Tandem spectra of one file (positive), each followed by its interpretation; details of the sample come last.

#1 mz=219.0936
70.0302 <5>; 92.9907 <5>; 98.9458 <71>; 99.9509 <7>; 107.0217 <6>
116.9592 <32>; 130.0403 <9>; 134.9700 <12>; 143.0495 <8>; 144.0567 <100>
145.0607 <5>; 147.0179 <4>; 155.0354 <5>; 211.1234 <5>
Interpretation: Likely inorganic or metal-containing ion. A better scan would help confirm this. Observed at 1.6 min.

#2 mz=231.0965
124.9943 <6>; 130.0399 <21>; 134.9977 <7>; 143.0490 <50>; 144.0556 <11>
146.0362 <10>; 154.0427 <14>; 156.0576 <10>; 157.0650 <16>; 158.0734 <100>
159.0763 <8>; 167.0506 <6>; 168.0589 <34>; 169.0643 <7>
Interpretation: Not annotated. Observed at 1.7 min.

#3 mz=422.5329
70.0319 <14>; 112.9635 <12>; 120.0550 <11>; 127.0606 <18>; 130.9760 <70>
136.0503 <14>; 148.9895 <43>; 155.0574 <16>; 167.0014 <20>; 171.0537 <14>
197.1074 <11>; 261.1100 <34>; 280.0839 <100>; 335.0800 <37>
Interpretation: Likely inorganic or metal-containing ion. A better scan would help confirm this. Observed at 1.7 min.

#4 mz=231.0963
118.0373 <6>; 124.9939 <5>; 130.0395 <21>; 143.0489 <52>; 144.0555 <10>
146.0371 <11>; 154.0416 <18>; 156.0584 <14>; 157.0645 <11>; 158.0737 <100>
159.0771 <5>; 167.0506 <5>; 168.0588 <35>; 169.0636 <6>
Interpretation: Unassigned. Observed at 1.7 min.

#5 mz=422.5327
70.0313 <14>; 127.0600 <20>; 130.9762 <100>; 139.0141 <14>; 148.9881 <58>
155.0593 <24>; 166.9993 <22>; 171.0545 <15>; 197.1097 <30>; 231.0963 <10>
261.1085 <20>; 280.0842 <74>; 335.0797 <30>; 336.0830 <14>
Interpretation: Likely inorganic or metal-containing ion. A better scan would help confirm this. Observed at 1.7 min.

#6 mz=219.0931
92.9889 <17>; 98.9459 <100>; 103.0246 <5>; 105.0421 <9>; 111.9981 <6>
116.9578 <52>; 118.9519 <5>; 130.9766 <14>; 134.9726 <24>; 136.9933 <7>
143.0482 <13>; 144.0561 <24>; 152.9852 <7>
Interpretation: Likely inorganic or metal-containing ion. Observed at 1.7 min.

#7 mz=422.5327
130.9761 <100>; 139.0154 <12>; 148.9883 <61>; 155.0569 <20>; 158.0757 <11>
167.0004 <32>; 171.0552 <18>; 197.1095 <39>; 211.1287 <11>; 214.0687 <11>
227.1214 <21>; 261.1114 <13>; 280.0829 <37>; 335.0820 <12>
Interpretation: Likely inorganic or metal-containing ion. A better scan would help confirm this. Observed at 1.7 min.

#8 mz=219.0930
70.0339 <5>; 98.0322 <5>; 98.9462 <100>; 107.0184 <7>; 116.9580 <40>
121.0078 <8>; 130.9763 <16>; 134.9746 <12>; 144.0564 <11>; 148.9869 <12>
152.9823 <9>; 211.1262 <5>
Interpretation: Likely inorganic or metal-containing ion. Observed at 1.8 min.

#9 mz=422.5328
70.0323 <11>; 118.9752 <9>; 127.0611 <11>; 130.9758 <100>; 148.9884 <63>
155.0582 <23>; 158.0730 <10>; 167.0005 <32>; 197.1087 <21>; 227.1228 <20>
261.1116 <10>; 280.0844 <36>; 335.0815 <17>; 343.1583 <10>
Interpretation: Likely inorganic or metal-containing ion. A better scan would help confirm this. Observed at 1.8 min.

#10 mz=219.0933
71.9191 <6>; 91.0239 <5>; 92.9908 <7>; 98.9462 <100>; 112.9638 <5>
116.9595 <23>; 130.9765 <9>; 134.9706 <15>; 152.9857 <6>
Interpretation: Likely inorganic or metal-containing ion. Observed at 1.8 min.

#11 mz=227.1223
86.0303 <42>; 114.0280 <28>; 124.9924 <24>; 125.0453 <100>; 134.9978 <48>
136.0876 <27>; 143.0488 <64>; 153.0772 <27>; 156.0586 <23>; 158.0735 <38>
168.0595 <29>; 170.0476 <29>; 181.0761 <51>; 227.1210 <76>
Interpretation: No annotation. Observed at 1.8 min.

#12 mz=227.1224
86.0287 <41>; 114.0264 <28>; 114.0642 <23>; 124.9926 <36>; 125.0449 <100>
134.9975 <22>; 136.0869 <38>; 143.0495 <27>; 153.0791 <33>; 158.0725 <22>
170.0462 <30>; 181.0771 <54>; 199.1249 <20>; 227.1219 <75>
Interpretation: No annotation. Observed at 1.9 min.

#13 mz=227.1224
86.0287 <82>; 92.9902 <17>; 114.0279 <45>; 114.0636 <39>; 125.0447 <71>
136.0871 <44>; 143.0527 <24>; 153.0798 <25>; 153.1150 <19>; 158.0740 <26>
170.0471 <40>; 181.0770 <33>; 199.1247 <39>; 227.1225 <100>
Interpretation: No confident match or formula. Observed at 1.9 min.

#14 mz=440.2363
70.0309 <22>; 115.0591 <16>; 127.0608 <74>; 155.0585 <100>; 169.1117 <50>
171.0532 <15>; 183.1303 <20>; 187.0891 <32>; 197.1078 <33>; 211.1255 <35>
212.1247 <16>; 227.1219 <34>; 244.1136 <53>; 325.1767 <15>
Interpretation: No annotation. Observed at 1.9 min.

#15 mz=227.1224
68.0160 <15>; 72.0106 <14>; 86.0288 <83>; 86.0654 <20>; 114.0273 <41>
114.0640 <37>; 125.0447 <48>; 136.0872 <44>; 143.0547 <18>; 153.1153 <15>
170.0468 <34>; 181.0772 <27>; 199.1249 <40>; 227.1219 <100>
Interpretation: Unknown. Observed at 1.9 min.

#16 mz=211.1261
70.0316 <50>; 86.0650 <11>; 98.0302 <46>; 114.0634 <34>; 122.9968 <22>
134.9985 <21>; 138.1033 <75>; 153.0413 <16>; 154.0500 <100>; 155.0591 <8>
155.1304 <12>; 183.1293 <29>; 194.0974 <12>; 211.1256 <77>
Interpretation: No annotation. Observed at 2.1 min.

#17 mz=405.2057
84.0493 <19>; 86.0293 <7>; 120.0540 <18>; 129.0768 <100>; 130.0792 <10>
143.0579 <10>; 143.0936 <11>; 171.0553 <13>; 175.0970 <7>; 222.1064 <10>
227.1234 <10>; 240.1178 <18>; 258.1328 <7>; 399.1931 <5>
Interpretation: Likely magnesium adduct ion: MgC14H34N2O8Na+. Observed at 2.1 min.

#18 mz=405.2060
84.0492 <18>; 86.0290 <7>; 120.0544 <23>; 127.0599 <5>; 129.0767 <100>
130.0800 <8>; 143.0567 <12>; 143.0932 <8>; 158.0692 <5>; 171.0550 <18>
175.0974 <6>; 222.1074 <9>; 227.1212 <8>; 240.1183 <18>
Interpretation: Likely magnesium adduct ion: MgC14H34N2O8Na+. Observed at 2.1 min.

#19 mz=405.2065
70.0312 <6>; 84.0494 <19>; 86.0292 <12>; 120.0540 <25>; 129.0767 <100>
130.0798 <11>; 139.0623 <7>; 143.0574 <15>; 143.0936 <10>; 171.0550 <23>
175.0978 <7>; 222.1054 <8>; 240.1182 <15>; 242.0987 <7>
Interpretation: Likely magnesium adduct ion: MgC14H34N2O8Na+. Observed at 2.1 min.

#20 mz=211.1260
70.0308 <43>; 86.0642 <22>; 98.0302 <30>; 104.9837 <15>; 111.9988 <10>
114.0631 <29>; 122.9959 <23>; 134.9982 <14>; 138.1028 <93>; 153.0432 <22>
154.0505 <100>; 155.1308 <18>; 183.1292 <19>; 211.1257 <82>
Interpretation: Unknown. Observed at 2.2 min.

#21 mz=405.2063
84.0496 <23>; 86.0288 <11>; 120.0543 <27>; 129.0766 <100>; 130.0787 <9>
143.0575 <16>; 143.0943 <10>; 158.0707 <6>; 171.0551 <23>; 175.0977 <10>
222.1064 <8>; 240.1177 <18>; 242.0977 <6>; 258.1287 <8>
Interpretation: Likely magnesium adduct ion: MgC14H34N2O8Na+. Observed at 2.2 min.

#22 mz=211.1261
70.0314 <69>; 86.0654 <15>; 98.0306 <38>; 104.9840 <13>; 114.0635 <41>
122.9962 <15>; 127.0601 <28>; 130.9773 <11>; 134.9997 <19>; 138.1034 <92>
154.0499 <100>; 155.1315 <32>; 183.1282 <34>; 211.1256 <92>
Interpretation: No confident match or formula. Observed at 2.2 min.

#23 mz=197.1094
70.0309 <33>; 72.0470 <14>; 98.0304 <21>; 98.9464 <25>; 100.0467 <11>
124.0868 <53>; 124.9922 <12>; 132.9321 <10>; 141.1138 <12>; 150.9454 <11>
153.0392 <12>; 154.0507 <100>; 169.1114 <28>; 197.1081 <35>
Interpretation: Not annotated. Observed at 2.2 min.

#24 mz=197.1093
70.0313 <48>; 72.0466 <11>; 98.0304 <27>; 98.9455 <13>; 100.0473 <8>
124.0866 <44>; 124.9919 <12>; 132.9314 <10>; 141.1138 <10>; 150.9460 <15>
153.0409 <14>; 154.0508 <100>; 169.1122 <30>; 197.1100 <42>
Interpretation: Not annotated. Observed at 2.2 min.

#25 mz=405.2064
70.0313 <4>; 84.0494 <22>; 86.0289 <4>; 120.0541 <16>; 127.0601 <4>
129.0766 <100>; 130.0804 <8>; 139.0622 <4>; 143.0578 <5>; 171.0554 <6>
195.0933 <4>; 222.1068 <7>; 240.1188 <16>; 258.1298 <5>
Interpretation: Likely magnesium adduct ion: MgC14H34N2O8Na+. Observed at 2.3 min.

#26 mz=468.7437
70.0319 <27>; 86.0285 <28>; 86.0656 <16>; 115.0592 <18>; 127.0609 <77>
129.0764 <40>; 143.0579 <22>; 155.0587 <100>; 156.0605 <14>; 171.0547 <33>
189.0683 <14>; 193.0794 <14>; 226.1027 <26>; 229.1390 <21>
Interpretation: No annotation. Observed at 2.3 min.

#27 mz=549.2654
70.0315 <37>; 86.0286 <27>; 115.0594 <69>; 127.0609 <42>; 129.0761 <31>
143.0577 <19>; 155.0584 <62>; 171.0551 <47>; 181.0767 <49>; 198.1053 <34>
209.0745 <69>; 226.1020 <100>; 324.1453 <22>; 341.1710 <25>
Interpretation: Unknown. Observed at 2.3 min.

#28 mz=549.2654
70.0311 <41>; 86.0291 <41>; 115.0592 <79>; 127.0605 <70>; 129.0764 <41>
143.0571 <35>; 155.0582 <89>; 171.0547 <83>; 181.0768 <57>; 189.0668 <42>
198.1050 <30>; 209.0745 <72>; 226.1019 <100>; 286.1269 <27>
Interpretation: Unknown. Observed at 2.4 min.

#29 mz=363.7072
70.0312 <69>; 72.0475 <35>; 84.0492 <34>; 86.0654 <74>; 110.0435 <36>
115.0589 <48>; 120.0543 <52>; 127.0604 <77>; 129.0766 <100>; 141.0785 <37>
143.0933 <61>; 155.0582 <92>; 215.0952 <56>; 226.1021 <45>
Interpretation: No confident match or formula. Observed at 2.4 min.

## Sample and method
Organism or sample type: Bacillus sp.
Instrument: impact HD
Setting: human skin isolate
Material: culture extract of skin isolate
Medium: TSB
Extract: SPE HLB, 100% MeOH elution
Project: Human Skin Microbiome Isolates
Accession: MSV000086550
